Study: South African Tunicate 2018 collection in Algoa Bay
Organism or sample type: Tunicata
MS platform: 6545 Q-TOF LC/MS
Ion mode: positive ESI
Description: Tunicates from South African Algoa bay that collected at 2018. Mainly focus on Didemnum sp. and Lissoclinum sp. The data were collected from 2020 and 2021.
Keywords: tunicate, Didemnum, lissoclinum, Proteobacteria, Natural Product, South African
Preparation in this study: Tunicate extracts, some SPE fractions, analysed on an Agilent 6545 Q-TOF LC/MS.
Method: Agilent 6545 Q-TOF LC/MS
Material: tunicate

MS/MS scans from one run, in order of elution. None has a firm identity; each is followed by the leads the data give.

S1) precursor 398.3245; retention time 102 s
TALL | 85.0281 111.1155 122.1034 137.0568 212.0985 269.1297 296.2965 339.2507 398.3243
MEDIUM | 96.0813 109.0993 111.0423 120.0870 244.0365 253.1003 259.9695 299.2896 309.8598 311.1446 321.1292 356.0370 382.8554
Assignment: The ion is C23H44NO4+. A better scan would help confirm this. Some main peaks are unassigned, so the spectrum may be mixed.

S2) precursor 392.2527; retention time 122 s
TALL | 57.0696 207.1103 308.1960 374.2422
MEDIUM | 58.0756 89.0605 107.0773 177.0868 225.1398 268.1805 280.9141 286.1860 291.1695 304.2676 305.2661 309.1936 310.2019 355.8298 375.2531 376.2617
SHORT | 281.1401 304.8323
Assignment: Ion formula probably C21H34N3O4+.
Possible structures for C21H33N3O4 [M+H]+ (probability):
19% CC(C)(C)C(=O)Nc1cc(NC(=O)C(C)(C)C)c(O)c(NC(=O)C(C)(C)C)c1 (in silico)
81% not listed
Fragment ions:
57.0696 C4H9+
177.0868 C6H13N2O4+
268.1805 C19H24O+•
291.1695 C16H23N2O3+
308.1960 C16H26N3O3+
309.1936 C17H27NO4+•
374.2422 C21H32N3O3+
375.2531 C21H33N3O3+•

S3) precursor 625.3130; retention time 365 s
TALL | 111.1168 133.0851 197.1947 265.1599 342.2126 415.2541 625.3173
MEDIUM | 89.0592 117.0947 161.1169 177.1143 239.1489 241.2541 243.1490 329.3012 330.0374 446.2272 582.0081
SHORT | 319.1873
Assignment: Ion formula probably C34H50KO8+. Another ion of the same compound would help confirm this.

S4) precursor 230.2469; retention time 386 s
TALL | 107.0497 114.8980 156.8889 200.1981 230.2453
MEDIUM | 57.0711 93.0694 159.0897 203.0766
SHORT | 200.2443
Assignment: Unknown.

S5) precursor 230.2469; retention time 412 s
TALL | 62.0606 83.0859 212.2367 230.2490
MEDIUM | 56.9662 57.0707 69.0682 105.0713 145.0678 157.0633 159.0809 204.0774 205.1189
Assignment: Ion formula probably C14H32NO+. A better scan would help confirm this.

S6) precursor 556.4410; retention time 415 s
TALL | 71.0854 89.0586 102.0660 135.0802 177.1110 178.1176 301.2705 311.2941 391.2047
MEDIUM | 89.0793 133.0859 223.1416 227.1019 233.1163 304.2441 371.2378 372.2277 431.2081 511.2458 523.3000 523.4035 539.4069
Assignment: The ion is C28H62NO9+. A better scan would help confirm this.

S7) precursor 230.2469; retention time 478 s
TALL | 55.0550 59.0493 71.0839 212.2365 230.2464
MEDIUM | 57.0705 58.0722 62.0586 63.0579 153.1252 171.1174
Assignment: Ion formula probably C14H32NO+.

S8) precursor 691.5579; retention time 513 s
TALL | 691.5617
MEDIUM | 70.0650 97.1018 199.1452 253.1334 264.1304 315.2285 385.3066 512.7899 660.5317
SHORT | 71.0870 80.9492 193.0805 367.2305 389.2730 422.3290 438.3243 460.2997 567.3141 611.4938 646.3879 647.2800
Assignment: Low-mass fragments fit 97.1018 C7H13+, 70.0650 C4H8N+. Often a marker: 70.0650 (proline immonium); isomers are possible.

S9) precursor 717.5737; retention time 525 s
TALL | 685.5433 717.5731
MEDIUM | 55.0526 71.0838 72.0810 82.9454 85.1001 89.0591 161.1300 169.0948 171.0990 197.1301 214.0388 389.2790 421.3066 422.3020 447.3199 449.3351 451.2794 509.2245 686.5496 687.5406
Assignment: Low-mass fragments fit 89.0591 C4H9O2+, 72.0810 C4H10N+. Often a marker: 89.0591 (polyethylene glycol unit); isomers are possible.

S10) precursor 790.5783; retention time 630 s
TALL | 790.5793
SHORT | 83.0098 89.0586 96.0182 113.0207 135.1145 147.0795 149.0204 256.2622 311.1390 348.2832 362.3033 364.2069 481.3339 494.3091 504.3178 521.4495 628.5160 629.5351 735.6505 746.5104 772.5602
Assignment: Ion formula probably C46H81NO7P+. A better scan would help confirm this.

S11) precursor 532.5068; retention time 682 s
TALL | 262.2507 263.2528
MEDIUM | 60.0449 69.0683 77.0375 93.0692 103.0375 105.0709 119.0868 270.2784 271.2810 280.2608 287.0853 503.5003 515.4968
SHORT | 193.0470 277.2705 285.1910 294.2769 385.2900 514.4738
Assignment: Ion formula probably C35H66NO2+.

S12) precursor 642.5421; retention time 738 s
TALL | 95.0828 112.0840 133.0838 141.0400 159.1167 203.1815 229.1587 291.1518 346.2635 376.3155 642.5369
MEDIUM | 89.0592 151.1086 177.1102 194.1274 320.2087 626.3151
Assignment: Low-mass fragments fit 159.1167 C12H15+, 89.0592 C4H9O2+. Often a marker: 89.0592 (polyethylene glycol unit); isomers are possible.

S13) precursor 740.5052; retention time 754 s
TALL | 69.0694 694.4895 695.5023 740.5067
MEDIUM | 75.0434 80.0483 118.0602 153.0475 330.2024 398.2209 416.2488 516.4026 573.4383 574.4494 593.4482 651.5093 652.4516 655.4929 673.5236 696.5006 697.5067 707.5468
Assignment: Low-mass fragments fit 75.0434 C3H7O2+, 69.0694 C5H9+.

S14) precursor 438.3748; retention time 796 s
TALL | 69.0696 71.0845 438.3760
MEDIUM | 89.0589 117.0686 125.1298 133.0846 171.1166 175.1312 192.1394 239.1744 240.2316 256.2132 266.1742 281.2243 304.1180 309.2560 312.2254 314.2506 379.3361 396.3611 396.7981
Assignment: Low-mass fragments fit 171.1166 C13H15+, 89.0589 C4H9O2+, 69.0696 C5H9+. Often a marker: 89.0589 (polyethylene glycol unit); isomers are possible.

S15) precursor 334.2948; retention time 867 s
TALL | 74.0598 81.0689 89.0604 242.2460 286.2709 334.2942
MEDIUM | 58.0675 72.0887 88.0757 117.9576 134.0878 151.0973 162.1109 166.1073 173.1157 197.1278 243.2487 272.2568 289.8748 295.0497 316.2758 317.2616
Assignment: Ion formula probably C18H40NO4+. A better scan would help confirm this.

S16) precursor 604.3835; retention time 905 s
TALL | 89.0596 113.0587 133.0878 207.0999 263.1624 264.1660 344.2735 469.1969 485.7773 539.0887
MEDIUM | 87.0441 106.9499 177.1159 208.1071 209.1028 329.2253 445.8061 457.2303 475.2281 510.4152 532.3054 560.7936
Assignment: Ion formula probably C34H54NO8+. A better scan would help confirm this.

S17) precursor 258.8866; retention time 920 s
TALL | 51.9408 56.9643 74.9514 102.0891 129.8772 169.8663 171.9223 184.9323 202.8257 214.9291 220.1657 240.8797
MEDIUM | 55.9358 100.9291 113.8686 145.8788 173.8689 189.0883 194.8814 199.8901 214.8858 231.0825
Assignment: Reads as inorganic or metal-containing ion.
